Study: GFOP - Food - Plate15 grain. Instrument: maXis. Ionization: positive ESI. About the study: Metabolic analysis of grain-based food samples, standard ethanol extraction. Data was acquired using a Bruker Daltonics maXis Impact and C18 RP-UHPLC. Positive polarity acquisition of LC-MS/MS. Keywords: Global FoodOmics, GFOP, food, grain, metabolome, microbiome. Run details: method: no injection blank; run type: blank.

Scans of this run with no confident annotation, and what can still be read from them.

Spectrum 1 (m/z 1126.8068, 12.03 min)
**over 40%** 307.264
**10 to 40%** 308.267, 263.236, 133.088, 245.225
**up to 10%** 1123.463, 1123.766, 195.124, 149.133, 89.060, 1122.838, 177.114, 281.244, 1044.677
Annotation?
Low-mass fragments fit 149.133 C11H17+, 89.060 C4H9O2+. No confident formula. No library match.

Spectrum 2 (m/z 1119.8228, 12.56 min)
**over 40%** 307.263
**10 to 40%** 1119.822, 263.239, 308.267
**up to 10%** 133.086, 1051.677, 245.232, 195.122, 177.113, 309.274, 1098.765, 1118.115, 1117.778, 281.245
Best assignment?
No confident formula. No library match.

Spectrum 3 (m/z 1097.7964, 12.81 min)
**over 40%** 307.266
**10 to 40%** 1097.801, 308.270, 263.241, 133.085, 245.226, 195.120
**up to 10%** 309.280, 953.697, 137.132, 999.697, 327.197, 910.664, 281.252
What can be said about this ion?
Low-mass fragments fit 137.132 C10H17+. No confident formula. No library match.
